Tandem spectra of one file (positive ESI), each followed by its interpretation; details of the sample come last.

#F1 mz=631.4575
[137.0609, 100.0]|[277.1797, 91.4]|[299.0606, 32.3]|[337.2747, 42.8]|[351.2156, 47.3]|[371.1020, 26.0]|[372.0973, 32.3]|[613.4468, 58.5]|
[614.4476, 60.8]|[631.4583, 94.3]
Ion formula probably C38H63O7+. Elutes at 660 s.

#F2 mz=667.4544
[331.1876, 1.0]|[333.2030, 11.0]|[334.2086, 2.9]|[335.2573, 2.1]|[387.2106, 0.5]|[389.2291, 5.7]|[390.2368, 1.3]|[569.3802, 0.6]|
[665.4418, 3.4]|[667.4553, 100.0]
Ion formula probably C39H64NaO7+. Elutes at 662 s.
Peak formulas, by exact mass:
- 667.4553 C39H64NaO7+ precursor
- 569.3802 C33H54NaO6+ (C6H10O lost)
- 390.2368 C21H35NaO5+•
- 389.2291 C21H34NaO5+
- 335.2573 C21H35O3+
- 333.2030 C18H30NaO4+
- 331.1876 C18H28NaO4+

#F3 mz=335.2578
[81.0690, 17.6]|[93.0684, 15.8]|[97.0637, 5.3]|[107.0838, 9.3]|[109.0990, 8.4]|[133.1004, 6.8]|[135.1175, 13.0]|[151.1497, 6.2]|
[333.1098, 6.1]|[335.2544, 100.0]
No confident match or formula. Elutes at 662 s.

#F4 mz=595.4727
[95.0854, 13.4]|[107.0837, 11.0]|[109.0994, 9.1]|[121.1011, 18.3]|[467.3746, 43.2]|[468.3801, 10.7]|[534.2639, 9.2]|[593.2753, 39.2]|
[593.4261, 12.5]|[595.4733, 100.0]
Ion formula probably C39H63O4+. This scan alone may not settle the call. Elutes at 662 s.

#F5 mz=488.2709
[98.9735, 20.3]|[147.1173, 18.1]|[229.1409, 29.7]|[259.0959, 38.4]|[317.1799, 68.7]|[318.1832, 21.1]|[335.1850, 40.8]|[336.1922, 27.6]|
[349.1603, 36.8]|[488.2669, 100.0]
Fragments with one fitting formula: 147.1173 C11H15+. Elutes at 662 s.

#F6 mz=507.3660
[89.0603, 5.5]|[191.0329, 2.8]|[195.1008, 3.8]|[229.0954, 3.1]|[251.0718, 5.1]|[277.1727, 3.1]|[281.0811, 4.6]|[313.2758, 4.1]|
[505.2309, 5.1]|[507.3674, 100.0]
Ion formula probably C28H52NaO6+. This spectrum alone may not be enough to confirm it. Elutes at 664 s.

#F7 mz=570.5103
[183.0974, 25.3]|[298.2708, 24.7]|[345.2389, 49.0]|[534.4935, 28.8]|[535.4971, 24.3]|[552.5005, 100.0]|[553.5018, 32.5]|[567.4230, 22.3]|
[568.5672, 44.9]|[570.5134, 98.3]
Neutral losses: H2O to 552.5005. Elutes at 664 s.

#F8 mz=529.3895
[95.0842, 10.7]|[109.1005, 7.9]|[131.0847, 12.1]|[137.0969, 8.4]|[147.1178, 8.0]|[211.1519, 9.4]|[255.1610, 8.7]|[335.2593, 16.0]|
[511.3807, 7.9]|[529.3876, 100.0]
Ion formula probably C33H53O5+. Elutes at 665 s.

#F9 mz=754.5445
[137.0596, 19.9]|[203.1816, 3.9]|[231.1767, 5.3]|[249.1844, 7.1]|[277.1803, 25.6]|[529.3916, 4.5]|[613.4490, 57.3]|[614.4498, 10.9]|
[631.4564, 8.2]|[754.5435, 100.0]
Ion formula probably C40H77NNaO10+. This scan alone may not settle the call. Elutes at 665 s.

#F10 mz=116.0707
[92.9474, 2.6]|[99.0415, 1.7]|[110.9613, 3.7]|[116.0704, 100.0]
Ion formula probably C5H10NO2+. Elutes at 665 s.

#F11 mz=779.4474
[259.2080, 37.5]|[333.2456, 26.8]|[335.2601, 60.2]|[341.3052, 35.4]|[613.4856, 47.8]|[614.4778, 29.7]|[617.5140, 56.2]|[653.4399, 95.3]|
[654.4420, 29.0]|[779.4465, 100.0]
No confident match or formula. Elutes at 666 s.

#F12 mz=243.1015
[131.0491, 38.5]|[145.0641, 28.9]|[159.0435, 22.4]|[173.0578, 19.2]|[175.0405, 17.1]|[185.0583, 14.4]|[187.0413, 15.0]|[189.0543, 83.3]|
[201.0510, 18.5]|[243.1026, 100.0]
Composition C15H15O3+; not identified further. This scan alone may not settle the call. Elutes at 667 s.
Structure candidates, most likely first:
- 12% Auraptenol, C=C(C)C(O)Cc1c(OC)ccc2ccc(=O)oc12 as [M+H-H2O]+
- 7% C=C(C)C1Cc2c(ccc3oc(C)cc(=O)c23)O1 as [M+H]+
- 5% C=C(C)C1Cc2cc3oc(=O)cc(C)c3cc2O1 as [M+H]+
- 76% none of these
Peak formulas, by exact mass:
- 243.1026 C15H15O3+ precursor
- 189.0543 C11H9O3+ (C4H6 lost)
- 159.0435 C10H7O2+ (C5H8O lost)
- 145.0641 C10H9O+ (C5H6O2 lost)
- 131.0491 C9H7O+

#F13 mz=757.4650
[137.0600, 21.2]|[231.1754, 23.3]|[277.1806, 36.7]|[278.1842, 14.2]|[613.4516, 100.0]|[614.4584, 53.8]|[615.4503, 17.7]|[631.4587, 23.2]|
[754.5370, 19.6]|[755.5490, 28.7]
Fragments with one fitting formula: 137.0600 C8H9O2+. Elutes at 668 s.

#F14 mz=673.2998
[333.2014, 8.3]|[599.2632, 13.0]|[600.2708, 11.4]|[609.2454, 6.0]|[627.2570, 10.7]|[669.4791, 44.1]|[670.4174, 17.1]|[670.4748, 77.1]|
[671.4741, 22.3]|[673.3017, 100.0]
Ion formula probably C38H42N4NaO6+. Another ion of the same compound would help confirm this. Some main peaks are unassigned, so the spectrum may be mixed. Elutes at 668 s.

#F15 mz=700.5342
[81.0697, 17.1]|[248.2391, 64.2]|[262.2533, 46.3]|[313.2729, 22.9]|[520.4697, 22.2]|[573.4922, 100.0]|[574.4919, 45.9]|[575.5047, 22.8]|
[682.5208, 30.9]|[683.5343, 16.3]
Ion formula probably C39H74NO9+. This scan alone may not settle the call. Elutes at 669 s.

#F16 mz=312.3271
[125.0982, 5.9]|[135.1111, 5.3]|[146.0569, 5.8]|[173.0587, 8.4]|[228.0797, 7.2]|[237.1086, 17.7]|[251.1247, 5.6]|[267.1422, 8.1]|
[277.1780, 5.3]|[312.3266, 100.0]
Ion formula probably C20H42NO+. This scan alone may not settle the call. Elutes at 671 s.

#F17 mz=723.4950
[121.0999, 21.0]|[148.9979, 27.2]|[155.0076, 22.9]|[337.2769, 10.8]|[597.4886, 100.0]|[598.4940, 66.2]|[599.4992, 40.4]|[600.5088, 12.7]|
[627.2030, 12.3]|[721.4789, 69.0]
Composition C41H72O8P+; not identified further. This scan alone may not settle the call. Elutes at 672 s.

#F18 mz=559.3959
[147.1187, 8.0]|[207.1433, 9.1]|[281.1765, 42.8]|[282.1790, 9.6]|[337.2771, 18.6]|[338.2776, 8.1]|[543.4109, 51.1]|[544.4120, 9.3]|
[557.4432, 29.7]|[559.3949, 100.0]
Unknown. Elutes at 673 s.

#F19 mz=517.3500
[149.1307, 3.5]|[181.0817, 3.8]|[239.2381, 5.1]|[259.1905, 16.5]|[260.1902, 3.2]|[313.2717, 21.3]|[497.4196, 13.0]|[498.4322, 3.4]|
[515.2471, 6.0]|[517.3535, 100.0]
Not annotated. Elutes at 674 s.

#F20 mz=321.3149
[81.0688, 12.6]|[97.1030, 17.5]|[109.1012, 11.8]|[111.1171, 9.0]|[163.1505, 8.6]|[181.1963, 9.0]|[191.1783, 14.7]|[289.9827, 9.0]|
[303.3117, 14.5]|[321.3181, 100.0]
Fragments with one fitting formula: 111.1171 C8H15+, 109.1012 C8H13+. Elutes at 676 s.

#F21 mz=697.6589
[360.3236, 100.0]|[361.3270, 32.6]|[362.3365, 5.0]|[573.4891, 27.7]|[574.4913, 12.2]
Composition C44H86N2NaO2+; not identified further. This scan alone may not settle the call. Elutes at 676 s.
Peak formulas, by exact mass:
- 360.3236 C22H43NNaO+

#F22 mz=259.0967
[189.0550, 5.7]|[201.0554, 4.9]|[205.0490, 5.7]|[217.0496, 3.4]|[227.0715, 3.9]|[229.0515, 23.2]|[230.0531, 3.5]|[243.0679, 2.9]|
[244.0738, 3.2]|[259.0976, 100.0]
Composition C15H15O4+; not identified further. Possibly formed in the source. Elutes at 678 s.

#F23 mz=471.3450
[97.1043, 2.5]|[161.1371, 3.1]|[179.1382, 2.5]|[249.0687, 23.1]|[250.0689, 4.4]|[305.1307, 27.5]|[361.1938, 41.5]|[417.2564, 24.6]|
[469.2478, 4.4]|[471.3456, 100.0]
Ion formula probably C30H47O4+. This scan alone may not settle the call. Elutes at 678 s.

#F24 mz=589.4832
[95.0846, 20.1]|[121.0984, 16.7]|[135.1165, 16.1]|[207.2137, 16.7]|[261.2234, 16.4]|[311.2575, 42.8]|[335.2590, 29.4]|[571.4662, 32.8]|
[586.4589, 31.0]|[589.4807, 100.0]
Ion formula probably C37H65O5+. Elutes at 680 s.

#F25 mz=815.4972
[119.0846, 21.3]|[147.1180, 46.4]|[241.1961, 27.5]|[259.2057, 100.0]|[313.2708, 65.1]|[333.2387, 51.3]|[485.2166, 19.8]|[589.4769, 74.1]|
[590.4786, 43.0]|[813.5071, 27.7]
No confident match or formula. Elutes at 682 s.

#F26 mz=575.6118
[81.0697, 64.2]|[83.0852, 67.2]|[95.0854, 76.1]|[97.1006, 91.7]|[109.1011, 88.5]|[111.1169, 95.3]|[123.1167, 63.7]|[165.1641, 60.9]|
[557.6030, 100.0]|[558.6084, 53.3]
Ion formula probably C40H79O+. This scan alone may not settle the call. Elutes at 683 s.
Peak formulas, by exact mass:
- 557.6030 C40H77+ (H2O lost)
- 165.1641 C12H21+
- 123.1167 C9H15+
- 111.1169 C8H15+
- 109.1011 C8H13+
- 97.1006 C7H13+
- 95.0854 C7H11+
- 83.0852 C6H11+
- 81.0697 C6H9+

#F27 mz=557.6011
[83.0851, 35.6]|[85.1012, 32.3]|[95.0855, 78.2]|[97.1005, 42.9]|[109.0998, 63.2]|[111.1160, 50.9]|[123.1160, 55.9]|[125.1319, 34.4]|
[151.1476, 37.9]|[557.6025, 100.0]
Ion formula probably C40H77+. Elutes at 683 s.
Peak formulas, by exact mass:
- 557.6025 C40H77+ precursor
- 151.1476 C11H19+
- 125.1319 C9H17+
- 123.1160 C9H15+
- 111.1160 C8H15+
- 97.1005 C7H13+
- 95.0855 C7H11+
- 85.1012 C6H13+
- 83.0851 C6H11+

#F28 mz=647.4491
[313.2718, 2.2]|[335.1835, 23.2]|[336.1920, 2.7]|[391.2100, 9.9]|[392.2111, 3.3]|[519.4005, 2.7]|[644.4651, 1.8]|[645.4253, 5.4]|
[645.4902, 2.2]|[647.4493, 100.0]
Ion C36H64NaO8+, likely [M+Na]+ of C36H64O8; structure open. This scan alone may not settle the call. Elutes at 685 s.
Peak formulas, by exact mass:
- 647.4493 C36H64NaO8+ precursor
- 519.4005 C30H56NaO5+
- 391.2100 C20H32NaO6+
- 335.1835 C17H28NaO5+

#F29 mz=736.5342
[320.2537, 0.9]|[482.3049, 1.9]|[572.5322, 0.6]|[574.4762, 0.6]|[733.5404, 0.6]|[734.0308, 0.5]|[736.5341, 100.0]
Ion formula probably C40H75NNaO9+. This scan alone may not settle the call. Elutes at 688 s.

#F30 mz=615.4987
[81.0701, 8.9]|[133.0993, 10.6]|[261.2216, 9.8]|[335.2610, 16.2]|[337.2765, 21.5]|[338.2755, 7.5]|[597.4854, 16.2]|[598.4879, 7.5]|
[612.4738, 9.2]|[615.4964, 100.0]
Composition C39H67O5+; not identified further. This scan alone may not settle the call. Elutes at 690 s.

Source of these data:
Sample origin: Citrus sinensis
Acquired on: maXis 4G
Preparation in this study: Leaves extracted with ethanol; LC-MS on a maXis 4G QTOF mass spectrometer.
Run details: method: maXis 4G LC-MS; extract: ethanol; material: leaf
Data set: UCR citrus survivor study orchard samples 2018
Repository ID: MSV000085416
